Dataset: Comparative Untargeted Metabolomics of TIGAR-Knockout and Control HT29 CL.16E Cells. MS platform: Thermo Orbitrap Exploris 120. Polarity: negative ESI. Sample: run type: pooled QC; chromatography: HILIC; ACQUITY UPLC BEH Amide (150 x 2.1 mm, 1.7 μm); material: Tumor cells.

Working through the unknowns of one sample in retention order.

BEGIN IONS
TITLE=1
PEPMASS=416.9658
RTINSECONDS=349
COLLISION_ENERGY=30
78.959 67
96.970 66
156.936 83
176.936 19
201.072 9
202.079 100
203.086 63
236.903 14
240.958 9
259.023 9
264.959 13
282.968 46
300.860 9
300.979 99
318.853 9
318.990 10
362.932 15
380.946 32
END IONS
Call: Reads as inorganic or metal-containing ion. (p = 0.65)

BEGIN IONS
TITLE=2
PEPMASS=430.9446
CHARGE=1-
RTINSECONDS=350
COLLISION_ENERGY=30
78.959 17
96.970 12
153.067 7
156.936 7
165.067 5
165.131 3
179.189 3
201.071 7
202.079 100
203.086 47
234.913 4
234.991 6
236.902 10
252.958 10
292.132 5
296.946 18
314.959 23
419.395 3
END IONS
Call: Candidate ion formulas, none certain: C17H14BrCl2O4- 0.11. The spectrum may be mixed.

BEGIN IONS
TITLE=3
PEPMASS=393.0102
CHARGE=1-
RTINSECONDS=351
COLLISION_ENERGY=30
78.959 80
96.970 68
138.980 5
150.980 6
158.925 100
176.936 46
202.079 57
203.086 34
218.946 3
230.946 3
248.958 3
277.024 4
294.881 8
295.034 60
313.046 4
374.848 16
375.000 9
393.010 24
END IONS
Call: Reads as inorganic or metal-containing ion. (p = 0.80)

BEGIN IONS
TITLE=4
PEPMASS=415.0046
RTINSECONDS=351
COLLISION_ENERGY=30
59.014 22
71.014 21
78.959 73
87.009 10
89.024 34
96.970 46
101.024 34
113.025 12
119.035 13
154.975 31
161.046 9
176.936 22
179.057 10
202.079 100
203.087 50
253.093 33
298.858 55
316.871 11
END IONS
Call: Unassigned. The spectrum may be mixed.

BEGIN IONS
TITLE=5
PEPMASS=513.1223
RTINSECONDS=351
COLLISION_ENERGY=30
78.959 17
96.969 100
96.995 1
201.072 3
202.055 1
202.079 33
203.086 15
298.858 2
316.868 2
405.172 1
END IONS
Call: Candidate ion formulas, none certain: C16H26N4O13P- 0.14.

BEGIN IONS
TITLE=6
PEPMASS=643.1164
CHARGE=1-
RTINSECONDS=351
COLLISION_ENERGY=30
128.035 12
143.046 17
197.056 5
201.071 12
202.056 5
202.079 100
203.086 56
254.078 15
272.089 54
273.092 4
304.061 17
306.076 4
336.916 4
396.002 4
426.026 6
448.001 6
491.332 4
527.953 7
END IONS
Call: No annotation.

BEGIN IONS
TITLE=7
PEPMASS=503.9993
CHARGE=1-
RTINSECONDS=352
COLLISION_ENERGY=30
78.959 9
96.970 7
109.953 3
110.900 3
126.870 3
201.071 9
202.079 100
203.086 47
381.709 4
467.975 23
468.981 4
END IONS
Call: Probably not a sample metabolite as such: copper adduct ion, CuC15H20NO12Cl-. (p = 0.61)

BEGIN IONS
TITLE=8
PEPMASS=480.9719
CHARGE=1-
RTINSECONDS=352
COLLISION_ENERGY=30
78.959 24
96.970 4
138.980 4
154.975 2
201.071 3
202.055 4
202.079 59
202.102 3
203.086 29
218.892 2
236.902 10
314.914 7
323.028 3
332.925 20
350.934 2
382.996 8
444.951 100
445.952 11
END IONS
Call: Precursor loses 2 H2O to 444.951. Candidate ion formulas, none certain: C10H15N2O14P2S- 0.12.

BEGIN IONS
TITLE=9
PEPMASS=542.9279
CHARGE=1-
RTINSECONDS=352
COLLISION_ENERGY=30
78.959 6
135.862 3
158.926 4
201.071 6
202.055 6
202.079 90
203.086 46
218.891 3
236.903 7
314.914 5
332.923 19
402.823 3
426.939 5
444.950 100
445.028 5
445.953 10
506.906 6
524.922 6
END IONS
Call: Reads as inorganic or metal-containing ion. (p = 0.65)

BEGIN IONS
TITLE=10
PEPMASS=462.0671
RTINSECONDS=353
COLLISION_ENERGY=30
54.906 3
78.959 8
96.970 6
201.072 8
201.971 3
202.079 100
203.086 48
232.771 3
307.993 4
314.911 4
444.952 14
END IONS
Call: Probably not a sample metabolite as such: copper adduct ion, CuC14H25NO12-. (p = 0.53) The spectrum may be mixed.

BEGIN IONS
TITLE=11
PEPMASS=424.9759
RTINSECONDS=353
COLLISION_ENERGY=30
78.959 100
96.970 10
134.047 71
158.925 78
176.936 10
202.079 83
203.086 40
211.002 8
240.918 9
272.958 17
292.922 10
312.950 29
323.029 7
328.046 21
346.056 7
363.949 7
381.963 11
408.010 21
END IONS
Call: Likely Uridine 5'-diphosphate, O=c1ccn(C2OC(COP(=O)(O)OP(=O)(O)O)C(O)C2O)c(=O)[nH]1 or a close isomer (C9H14N2O12P2, [M+Na-2H]-). This ion alone may not settle the call. (p = 0.86).
Peak assignments: m/z 323.029 C9H12N2O9P-; m/z 272.958 C6H6NNaO6P2-•; m/z 240.918 C4N2NaO5P2-; m/z 96.970 H2O4P-; m/z 78.959 O3P-

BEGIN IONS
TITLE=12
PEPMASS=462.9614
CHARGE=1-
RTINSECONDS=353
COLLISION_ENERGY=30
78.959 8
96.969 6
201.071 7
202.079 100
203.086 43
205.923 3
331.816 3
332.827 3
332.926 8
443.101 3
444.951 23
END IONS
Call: Precursor loses H2O to 444.951. Candidate ion formulas, none certain: C20H14BrCl2N2O2- 0.81. If right, neutral C20H15BrCl2N2O2, [M-H]-. Under C20H14BrCl2N2O2-: peaks explained: 444.951 C20H12BrCl2N2O-, 78.959 CClO2-.

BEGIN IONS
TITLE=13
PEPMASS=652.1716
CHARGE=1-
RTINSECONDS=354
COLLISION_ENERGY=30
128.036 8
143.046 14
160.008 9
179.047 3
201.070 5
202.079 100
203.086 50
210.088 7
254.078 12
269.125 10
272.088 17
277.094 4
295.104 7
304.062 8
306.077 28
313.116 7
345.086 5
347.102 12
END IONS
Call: Not annotated.

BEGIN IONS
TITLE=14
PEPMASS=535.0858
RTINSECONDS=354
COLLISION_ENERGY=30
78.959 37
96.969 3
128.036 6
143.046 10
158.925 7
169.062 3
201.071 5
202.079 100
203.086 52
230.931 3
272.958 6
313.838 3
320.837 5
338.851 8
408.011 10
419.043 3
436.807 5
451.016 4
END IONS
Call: Reads as multiply charged ion. This ion alone may not settle the call. (p = 0.90) The spectrum may be mixed.

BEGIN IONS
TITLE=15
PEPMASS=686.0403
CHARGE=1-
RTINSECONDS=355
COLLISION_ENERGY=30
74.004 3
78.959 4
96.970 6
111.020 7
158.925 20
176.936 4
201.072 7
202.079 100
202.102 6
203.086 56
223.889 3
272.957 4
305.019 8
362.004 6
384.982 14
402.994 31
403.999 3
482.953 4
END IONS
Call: [M-H]- of C17H28N3O20P3; a weak lead is CC(=O)NC1C(OP(=O)(O)OP(=O)(O)OCC2OC(n3ccc(=O)[nH]c3=O)C(O)C2O)OC(CO)C(O)C1OP(=O)(O)O or something close to it. (p = 0.50).
Peak assignments: m/z 402.994 C9H13N2O12P2-; m/z 111.020 C4H3N2O2-; m/z 96.970 H2O4P-; m/z 78.959 O3P-
Structure candidates for C17H28N3O20P3 [M-H]-, most likely first: CC(=O)NC1C(OP(=O)(O)OP(=O)(O)OCC2OC(n3ccc(=O)[nH]c3=O)C(O)C2O)OC(CO)C(O)C1OP(=O)(O)O 39%; CC(=O)NC1C(OP(=O)(O)OP(=O)(O)OCC2OC(n3ccc(=O)[nH]c3=O)C(O)C2O)OC(COP(=O)(O)O)C(O)C1O 7%; something else 54%
